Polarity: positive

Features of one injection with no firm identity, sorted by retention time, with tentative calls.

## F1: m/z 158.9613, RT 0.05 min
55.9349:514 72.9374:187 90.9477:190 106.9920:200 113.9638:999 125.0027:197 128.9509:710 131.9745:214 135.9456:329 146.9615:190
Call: Likely inorganic or metal-containing ion. Confidence 0.80.

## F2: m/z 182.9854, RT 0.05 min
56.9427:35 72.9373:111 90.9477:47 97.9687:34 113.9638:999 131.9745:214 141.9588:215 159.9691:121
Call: Likely inorganic or metal-containing ion. Confidence 0.80.

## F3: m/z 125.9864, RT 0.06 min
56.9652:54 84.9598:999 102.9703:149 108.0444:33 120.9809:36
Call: Probably not a sample metabolite as such: calcium adduct ion, CaC3H4NO2+. Confidence 0.65.

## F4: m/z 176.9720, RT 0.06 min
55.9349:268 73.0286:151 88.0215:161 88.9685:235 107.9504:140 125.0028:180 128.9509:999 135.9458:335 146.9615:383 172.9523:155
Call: Likely inorganic or metal-containing ion. Confidence 0.80.

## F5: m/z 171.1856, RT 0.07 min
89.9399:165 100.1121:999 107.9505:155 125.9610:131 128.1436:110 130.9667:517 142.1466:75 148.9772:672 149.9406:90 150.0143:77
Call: Ion formula C10H23N2+; adduct and structure open. A better scan would help confirm this. Much of the strong signal is not assigned to this ion.

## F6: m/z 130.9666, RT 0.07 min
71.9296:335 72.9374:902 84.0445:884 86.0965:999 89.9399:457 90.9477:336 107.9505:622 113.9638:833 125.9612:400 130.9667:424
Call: Probably not a sample metabolite as such: iron adduct ion, FeC2H5NO2+. Confidence 0.97.

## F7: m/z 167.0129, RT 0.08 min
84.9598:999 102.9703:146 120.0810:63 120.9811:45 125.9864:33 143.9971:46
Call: Likely inorganic or metal-containing ion. Confidence 0.80.

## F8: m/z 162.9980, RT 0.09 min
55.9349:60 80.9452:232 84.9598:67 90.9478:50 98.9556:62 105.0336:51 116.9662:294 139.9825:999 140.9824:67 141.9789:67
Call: Likely inorganic or metal-containing ion. Confidence 0.80.

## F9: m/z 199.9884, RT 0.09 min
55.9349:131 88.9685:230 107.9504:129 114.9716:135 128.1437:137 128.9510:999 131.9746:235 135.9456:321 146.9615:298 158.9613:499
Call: Likely inorganic or metal-containing ion. Confidence 0.80.

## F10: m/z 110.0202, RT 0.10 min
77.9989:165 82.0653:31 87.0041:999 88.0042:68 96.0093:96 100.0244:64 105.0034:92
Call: Probably not a sample metabolite as such: magnesium adduct ion, MgC2H4N3O+. A better scan would help confirm this. Confidence 0.89.

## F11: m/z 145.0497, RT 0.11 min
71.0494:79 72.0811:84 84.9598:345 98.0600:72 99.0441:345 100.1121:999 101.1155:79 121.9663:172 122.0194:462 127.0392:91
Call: Ion formula C6H9O4+; adduct and structure open. Much of the strong signal is not assigned to this ion.

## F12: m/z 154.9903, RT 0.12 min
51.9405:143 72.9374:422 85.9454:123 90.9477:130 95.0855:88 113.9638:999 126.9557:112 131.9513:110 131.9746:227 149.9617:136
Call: Likely inorganic or metal-containing ion. Confidence 0.80.

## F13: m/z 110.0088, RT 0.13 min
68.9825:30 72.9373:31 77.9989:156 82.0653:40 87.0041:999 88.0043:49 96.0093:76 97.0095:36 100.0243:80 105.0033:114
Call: Probably not a sample metabolite as such: magnesium adduct ion, MgC3H4NO2+. Confidence 0.94.

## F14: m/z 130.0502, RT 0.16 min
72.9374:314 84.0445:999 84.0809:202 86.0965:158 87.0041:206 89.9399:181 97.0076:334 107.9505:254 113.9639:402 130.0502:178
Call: Likely formula C5H7NO3 ([M+H]+, ion C5H8NO3+). Much of the strong signal is not assigned to this ion.

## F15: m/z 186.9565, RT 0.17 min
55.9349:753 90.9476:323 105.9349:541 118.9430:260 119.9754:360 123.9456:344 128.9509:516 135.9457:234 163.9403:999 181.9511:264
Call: Likely inorganic or metal-containing ion. Confidence 0.80.

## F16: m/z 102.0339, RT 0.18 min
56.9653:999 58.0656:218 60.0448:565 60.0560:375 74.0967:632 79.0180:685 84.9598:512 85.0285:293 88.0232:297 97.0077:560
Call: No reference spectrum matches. No confident formula.

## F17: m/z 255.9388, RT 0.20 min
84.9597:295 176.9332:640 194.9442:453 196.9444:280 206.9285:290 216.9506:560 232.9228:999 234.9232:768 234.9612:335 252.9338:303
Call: Likely inorganic or metal-containing ion. Confidence 0.80.

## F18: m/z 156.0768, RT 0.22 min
95.0604:68[C5H7N2+ (loss of CH3NO2)] 106.9920:43 110.0714:999[C5H8N3+ histidine immonium] 111.0747:60 115.9642:165 116.9620:97 125.0027:46 128.0194:71 134.9727:51 156.0767:184[C6H10N3O2+ (precursor)]
Call: [M+H]+ of C6H9N3O2, probably histidine, NC(Cc1c[nH]cn1)C(=O)O. A better scan would help confirm this. Confidence 0.76.
Ranked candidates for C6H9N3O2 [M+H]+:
histidine, NC(Cc1c[nH]cn1)C(=O)O: 0.76
none of these: 0.24

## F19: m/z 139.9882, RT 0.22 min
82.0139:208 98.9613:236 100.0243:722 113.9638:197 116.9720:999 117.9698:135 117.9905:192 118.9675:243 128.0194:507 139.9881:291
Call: Likely inorganic or metal-containing ion. Confidence 0.80.

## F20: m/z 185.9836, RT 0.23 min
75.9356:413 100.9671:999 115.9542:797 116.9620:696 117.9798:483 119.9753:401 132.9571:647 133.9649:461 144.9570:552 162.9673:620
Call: Likely inorganic or metal-containing ion. Confidence 0.80.

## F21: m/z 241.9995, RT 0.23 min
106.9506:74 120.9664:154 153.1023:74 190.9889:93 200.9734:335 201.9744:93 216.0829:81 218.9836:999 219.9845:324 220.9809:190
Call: Likely inorganic or metal-containing ion. Confidence 0.80.

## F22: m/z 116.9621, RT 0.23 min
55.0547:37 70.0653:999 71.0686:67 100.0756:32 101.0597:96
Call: Likely inorganic or metal-containing ion. A better scan would help confirm this. Confidence 0.78.

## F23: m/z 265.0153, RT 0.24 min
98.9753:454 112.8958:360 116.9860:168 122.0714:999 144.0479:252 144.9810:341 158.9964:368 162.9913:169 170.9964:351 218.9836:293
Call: Probably not a sample metabolite as such: calcium adduct ion, CaC12H10O3Na+. A better scan would help confirm this. Confidence 0.72.

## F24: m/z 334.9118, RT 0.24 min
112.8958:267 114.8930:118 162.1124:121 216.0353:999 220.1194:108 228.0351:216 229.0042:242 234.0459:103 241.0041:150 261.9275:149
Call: Likely inorganic or metal-containing ion. A better scan would help confirm this. Confidence 0.78.

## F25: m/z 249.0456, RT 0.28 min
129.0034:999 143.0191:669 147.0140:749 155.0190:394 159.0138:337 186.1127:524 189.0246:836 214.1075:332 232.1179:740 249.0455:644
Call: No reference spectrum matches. No confident formula. Neutral losses: C2H4O2 to 189.0246.

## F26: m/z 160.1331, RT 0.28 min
55.0547:104[C4H7+] 60.0812:352[C3H10N+] 70.0654:25[C4H8N+ (loss of C4H10O2)] 83.0492:41[C5H7O+ (loss of C3H11NO)] 101.0597:441[C5H9O2+ (loss of C3H9N)] 102.0630:26 102.0913:20[C5H12NO+ (loss of C3H6O)] 103.0389:74 133.0347:26 160.1331:999[C8H18NO2+ (precursor)]
Call: Tentatively (2-hydroxy-4-oxopentyl)-trimethylazanium, CC(=O)CC(O)C[N+](C)(C)C (C8H18NO2, [M]+). Likely class: Organonitrogen compounds. Confidence 0.55.
Ranked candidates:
(2-hydroxy-4-oxopentyl)-trimethylazanium, CC(=O)CC(O)C[N+](C)(C)C as [M]+: 0.55
4-aminovaleric acid betaine, CC(CCC(=O)[O-])[N+](C)(C)C as [M+H]+: 0.04
none of these: 0.41

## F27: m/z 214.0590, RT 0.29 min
70.0654:999[C4H8N+] 72.0810:550[C4H10N+] 82.0652:227[C5H8N+] 96.0443:164[C5H6NO+] 116.0707:329[C5H10NO2+ (loss of CH3KN2O)] 169.0974:128 170.0298:258 196.0973:122 196.1084:133 197.0924:179
Call: Likely formula C6H13N3O3 ([M+K]+, ion C6H13KN3O3+). Confidence 0.72.
Ranked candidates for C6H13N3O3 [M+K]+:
Citrulline, NC(=O)NCCCC(N)C(=O)O: 0.23
none of these: 0.77

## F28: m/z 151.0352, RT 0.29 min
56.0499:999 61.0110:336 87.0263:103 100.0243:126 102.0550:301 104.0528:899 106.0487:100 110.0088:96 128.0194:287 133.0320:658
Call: Probably not a sample metabolite as such: magnesium adduct ion, MgC5H7N2O2+. A better scan would help confirm this. Confidence 0.77.

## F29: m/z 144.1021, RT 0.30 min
72.0810:145[C4H10N+ (loss of C3H4O2)] 84.0808:95[C5H10N+ (loss of C2H4O2)] 84.9597:86 85.0284:107[C4H5O2+ (loss of C3H9N)] 86.0601:72[C4H8NO+ (loss of C3H6O)] 87.0441:148[C4H7O2+ (loss of C3H7N)] 98.0964:529[C6H12N+ (loss of CH2O2)] 100.1120:108[C6H14N+ (loss of CO2)] 128.1071:142 144.1020:999[C7H14NO2+ (precursor)]
Call: Ion formula C7H14NO2+; adduct and structure open. A better scan would help confirm this. Confidence 0.98.

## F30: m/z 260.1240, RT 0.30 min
84.0808:160[C5H10N+] 86.0965:52[C5H12N+] 87.0441:46[C4H7O2+] 101.0597:65[C5H9O2+] 129.1024:59[C6H13N2O+] 146.0925:229[C5H12N3O2+] 200.1033:143[C8H14N3O3+ (loss of C2H4O2)] 242.1133:97[C10H16N3O4+ (loss of H2O)] 244.1178:291 260.1240:999[C10H18N3O5+ (precursor)]
Call: Ion formula probably C10H18N3O5+. Confidence 0.59.

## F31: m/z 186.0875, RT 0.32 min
70.0654:506[C4H8N+] 84.0808:110[C5H10N+] 114.0663:102[C4H8N3O+ (loss of C3H4O2)] 115.0503:234[C4H7N2O2+ (loss of C3H5NO)] 116.0707:999[C5H10NO2+ (loss of C2H2N2O)] 128.0707:573[C6H10NO2+ (loss of CH2N2O)] 130.0864:120[C6H12NO2+ (loss of CN2O)] 142.0686:115 142.0864:105 186.0876:748[C7H12N3O3+ (precursor)]
Call: Ion formula probably C7H12N3O3+. Confidence 0.81.
Ranked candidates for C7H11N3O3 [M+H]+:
N=C(N)C(=O)N1CCCC1C(=O)O (in silico): 0.11
none of these: 0.89

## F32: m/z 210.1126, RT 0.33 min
55.0547:221[C4H7+] 87.0441:85[C4H7O2+] 101.0597:400[C5H9O2+] 110.0601:999[C6H8NO+] 111.0635:69 129.0184:70 192.0658:97 192.1246:126 194.0816:71[C10H12NO3+ (loss of CH4)] 210.1127:894[C11H16NO3+ (precursor)]
Call: Likely formula C11H15NO3 ([M+H]+, ion C11H16NO3+). Confidence 0.79.

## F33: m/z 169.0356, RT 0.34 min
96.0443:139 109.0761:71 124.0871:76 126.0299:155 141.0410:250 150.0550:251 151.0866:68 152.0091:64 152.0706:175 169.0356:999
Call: Likely formula C5H4N4O3 ([M+H]+, ion C5H5N4O3+).

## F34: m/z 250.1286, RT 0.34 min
72.0810:127[C4H10N+] 84.0808:103[C5H10N+] 101.0597:93[C5H9O2+] 117.0548:103[C5H9O3+] 135.0167:97 136.0620:999 186.1127:377[C9H16NO3+ (loss of CH2O2 + H2O)] 204.1231:119[C9H18NO4+ (loss of CH2O2)] 214.1074:176[C10H16NO4+ (loss of 2 H2O)] 232.1178:370[C10H18NO5+ (loss of H2O)]
Call: Likely formula C10H19NO6 ([M+H]+, ion C10H20NO6+). Confidence 0.90.
Ranked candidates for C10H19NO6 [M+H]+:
CC(C)C(NCC(=O)C(O)C(O)CO)C(=O)O: 0.20
CC(C)C(NCC1(O)OCC(O)C1O)C(=O)O (in silico): 0.06
none of these: 0.74
